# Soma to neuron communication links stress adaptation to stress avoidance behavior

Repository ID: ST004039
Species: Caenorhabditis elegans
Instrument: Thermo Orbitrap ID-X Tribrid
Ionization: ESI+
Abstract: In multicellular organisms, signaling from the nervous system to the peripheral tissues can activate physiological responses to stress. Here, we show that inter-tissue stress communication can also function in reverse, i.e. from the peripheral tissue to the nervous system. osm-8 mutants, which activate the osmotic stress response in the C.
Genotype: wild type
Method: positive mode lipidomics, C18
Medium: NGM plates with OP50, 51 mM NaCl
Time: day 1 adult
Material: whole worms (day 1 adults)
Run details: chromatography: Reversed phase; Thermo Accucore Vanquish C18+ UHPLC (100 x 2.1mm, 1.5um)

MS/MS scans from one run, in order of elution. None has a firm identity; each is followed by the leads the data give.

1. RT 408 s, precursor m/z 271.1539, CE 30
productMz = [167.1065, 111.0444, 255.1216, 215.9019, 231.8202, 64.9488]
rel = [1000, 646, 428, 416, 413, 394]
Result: Tentative composition C14H23O5+. Another ion of the same compound would help confirm this.
Fragment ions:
255.1216: C13H19O5+ (loss of CH4)
167.1065: C10H15O2+
111.0444: C6H7O2+

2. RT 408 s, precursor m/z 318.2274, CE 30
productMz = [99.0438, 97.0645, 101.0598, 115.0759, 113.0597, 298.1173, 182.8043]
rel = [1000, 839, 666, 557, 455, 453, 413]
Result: Tentative composition C16H32NO5+. The spectrum may be mixed.
Fragment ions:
115.0759: C6H11O2+
113.0597: C6H9O2+
101.0598: C5H9O2+
99.0438: C5H7O2+
97.0645: C6H9O+

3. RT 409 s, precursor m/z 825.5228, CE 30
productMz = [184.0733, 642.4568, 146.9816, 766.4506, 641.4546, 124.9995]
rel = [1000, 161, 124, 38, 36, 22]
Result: Tentative composition C46H76NNaO8P+. Class: Glycerophospholipids. What was isolated is the M+1 isotope of that ion.

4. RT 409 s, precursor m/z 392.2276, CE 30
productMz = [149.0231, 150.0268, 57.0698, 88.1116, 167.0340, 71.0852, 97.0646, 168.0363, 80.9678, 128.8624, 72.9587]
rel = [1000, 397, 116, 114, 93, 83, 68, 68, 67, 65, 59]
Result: Tentative composition C18H34NO8+. The call may need more than this one scan. The spectrum may be mixed.
Fragment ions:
167.0340: C8H7O4+
149.0231: C8H5O3+
97.0646: C6H9O+
71.0852: C5H11+
57.0698: C4H9+

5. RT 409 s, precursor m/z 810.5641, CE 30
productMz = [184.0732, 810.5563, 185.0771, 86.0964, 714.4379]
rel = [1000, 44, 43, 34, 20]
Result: Tentative composition C45H81NO9P+.
Fragment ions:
810.5563: C45H81NO9P+ (precursor)
184.0732: C5H15NO4P+

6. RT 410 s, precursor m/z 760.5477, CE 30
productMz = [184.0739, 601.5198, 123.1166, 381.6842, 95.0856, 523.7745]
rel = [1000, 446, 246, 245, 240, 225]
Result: Likely formula C41H78NO9P ([M+H]+, ion C41H79NO9P+). Class: Glycerophospholipids. A better scan would help confirm this.
Fragment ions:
184.0739: C5H15NO4P+
123.1166: C9H15+
95.0856: C7H11+

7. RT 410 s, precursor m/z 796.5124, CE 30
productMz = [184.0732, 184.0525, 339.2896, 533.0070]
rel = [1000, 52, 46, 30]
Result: Likely the lipid PS 37:5 (C43H74NO10P, [M+H]+). The spectrum may be mixed.
Fragment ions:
339.2896: C21H39O3+
184.0732: C5H15NO4P+

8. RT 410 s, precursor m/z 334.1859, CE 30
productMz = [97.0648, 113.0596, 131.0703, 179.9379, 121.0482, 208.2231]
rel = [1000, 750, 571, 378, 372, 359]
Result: Likely formula C15H24O7 ([M+NH4]+, ion C15H28NO7+). A better scan would help confirm this.
Fragment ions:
131.0703: C6H11O3+
113.0596: C6H9O2+
97.0648: C6H9O+

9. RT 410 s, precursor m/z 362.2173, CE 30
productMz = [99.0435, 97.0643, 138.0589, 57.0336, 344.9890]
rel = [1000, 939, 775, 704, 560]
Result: Tentative composition C17H32NO7+.
Fragment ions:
99.0435: C5H7O2+
97.0643: C6H9O+
57.0336: C3H5O+
Chance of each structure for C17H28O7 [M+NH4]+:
40% [6-oxo-6-(2-prop-2-enoyloxyethoxy)hexyl] 6-hydroxyhexanoate, C=CC(=O)OCCOC(=O)CCCCCOC(=O)CCCCCO
60% other

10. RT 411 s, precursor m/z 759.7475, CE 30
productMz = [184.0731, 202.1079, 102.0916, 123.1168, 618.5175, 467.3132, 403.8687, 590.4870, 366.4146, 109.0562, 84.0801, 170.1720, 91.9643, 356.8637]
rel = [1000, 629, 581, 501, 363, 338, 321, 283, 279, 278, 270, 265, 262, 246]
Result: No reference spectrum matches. Formula: undetermined. Low-mass fragments fit 123.1168 C9H15+, 84.0801 C5H10N+. Commonly read as 84.0801 (lysine or pipecolate immonium), though other structures fit.

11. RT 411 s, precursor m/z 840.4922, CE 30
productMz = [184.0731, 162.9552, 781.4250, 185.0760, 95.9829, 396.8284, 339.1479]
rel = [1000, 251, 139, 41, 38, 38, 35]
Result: Tentative composition C46H76KNO8P+. Another ion of the same compound would help confirm this.
Fragment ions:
162.9552: C2H5KO4P+

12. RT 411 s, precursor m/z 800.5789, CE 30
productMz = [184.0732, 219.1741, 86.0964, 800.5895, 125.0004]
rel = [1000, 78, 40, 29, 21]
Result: Tentative composition C44H83NO9P+. Class: Glycerophospholipids.
Fragment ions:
219.1741: C15H23O+
184.0732: C5H15NO4P+

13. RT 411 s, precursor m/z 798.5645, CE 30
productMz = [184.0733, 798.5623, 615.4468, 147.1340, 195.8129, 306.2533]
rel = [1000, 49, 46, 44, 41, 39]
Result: Likely formula C44H80NO9P ([M+H]+, ion C44H81NO9P+). Class: Glycerophospholipids.
Fragment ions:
798.5623: C44H81NO9P+ (precursor)
184.0733: C5H15NO4P+

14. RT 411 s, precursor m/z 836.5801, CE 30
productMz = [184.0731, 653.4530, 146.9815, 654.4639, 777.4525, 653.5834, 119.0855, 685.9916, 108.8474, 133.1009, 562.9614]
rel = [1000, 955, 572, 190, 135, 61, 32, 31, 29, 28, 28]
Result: Tentative composition C47H83NO9P+. A better scan would help confirm this. The spectrum may be mixed.
Fragment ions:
654.4639: C44H62O4+•
653.5834: C44H77O3+
653.4530: C37H66O7P+
184.0731: C5H15NO4P+

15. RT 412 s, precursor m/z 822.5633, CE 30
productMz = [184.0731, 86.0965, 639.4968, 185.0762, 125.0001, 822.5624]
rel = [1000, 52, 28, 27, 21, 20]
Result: Tentative composition C44H82NNaO9P+. Another ion of the same compound would help confirm this.
Fragment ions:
822.5624: C44H82NNaO9P+ (precursor)
86.0965: C5H12N+

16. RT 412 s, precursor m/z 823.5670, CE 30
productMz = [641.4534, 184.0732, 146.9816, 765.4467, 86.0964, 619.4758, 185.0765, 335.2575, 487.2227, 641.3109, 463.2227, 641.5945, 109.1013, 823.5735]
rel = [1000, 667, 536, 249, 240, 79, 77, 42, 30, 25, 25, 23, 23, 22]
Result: A weak lead: PC 38:6;O, C46H80NO9P, [M+H]+. What was isolated is the M+1 isotope of that ion.

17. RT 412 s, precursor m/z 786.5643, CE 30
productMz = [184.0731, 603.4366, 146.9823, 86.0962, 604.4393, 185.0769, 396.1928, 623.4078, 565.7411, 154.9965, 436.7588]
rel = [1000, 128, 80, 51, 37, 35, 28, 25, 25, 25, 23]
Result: Tentative composition C43H81NO9P+.
Fragment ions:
603.4366: C33H64O7P+
184.0731: C5H15NO4P+
86.0962: C5H12N+

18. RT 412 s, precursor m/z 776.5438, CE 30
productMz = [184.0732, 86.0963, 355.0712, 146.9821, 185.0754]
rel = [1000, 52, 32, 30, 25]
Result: A weak lead: PS 35:1, C41H78NO10P, [M+H]+. The spectrum may be mixed.
Fragment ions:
184.0732: C5H15NO4P+
86.0963: C5H12N+

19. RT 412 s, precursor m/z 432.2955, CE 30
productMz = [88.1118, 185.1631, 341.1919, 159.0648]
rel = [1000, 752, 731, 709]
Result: Tentative composition C22H42NO7+. A better scan would help confirm this. The spectrum may be mixed.
Fragment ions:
159.0648: C7H11O4+
88.1118: C5H14N+

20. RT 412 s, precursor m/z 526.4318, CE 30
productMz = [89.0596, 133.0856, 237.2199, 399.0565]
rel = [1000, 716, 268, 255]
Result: Likely formula C27H56O8 ([M+NH4]+, ion C27H60NO8+). A better scan would help confirm this.
Fragment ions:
237.2199: C16H29O+
Chance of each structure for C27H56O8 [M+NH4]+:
21% CCCCCCCCCCCCCOCCOCCOCCOCCOCCOCCOCCO
5% CCCCCCCCCCCC(C)OCCOCCOCCOCCOCCOCCOCCO (in silico)
74% other

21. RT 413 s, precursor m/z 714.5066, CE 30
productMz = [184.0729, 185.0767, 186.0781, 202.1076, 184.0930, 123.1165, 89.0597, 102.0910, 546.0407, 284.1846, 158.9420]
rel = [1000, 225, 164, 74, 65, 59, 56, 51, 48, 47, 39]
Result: Tentative composition C39H73NO8P+.
Fragment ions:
284.1846: C15H26NO4+
202.1076: C9H16NO4+
184.0729: C5H15NO4P+
123.1165: C9H15+
102.0910: C5H12NO+

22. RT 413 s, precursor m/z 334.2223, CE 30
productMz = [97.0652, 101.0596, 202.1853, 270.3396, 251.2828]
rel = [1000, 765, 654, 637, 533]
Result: Tentative composition C16H32NO6+. Some main peaks are unassigned, so the spectrum may be mixed. The spectrum may be mixed.

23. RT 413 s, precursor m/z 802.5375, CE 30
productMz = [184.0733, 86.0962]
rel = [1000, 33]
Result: Likely formula C46H76NO8P ([M+H]+, ion C46H77NO8P+). Class: Glycerophospholipids.
Fragment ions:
184.0733: C5H15NO4P+

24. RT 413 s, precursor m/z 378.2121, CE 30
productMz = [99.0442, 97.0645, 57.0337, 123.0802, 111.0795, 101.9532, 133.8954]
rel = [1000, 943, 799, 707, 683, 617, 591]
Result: Likely formula C17H28O8 ([M+NH4]+, ion C17H32NO8+).
Fragment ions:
123.0802: C8H11O+
111.0795: C7H11O+
99.0442: C5H7O2+
97.0645: C6H9O+
57.0337: C3H5O+
Chance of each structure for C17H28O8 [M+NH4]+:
27% C(OCC(COCC1CO1)(COCC1CO1)COCC1CO1)C1CO1
5% CCC(=O)OCC(COC(=O)CC)(COC(=O)CC)COC(=O)CC
68% other

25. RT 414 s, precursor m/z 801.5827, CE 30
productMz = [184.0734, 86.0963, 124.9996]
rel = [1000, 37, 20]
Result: A weak lead: PC 36:3;O, C44H82NO9P, [M+H]+. What was isolated is the M+1 isotope of that ion.

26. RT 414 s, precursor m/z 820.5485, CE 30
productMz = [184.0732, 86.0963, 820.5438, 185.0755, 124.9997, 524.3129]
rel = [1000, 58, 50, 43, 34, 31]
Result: Likely the lipid PC 38:7;O (C46H78NO9P, [M+H]+).
Fragment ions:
820.5438: C46H79NO9P+ (precursor)
184.0732: C5H15NO4P+
86.0963: C5H12N+

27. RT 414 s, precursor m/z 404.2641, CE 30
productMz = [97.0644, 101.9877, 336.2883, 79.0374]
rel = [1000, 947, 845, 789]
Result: Tentative composition C20H38NO7+. Some main peaks are unassigned, so the spectrum may be mixed.

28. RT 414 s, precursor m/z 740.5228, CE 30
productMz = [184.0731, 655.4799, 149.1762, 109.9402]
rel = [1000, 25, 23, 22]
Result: Likely formula C41H74NO8P ([M+H]+, ion C41H75NO8P+). Class: Glycerophospholipids.
Fragment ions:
184.0731: C5H15NO4P+

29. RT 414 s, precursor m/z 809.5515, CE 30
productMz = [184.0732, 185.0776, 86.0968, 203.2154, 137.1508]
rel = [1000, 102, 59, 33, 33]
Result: Tentative composition C45H79NO9P+.
